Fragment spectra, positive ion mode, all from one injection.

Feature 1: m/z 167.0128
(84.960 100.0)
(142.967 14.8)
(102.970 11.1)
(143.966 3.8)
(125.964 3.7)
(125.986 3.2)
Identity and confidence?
Reads as inorganic or metal-containing ion. RT 284 s.

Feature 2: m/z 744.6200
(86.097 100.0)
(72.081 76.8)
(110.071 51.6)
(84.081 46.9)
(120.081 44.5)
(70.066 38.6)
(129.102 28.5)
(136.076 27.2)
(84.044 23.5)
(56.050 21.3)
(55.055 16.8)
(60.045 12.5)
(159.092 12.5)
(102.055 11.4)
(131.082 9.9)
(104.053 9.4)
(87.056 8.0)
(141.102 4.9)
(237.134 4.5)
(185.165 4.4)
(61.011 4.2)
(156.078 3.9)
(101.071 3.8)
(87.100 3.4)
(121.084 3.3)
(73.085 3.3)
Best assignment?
Small ions: 159.092 C10H11N2+, 136.076 C8H10NO+, 131.082 C5H11N2O2+, 129.102 C6H13N2O+, 120.081 C8H10N+, 110.071 C5H8N3+, 102.055 C4H8NO2+, 87.056 C3H7N2O+, 86.097 C5H12N+, 84.081 C5H10N+, 84.044 C4H6NO+, 72.081 C4H10N+, 70.066 C4H8N+, 60.045 C2H6NO+, 56.050 C3H6N+, 55.055 C4H7+. RT 283 s.

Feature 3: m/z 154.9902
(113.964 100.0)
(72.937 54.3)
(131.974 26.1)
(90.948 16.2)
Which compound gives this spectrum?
Reads as inorganic or metal-containing ion. RT 284 s.

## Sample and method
Acquired on: Q Exactive
Sample metadata: run type: blank
Dataset: ABX 3D Mouse Plates 22-28
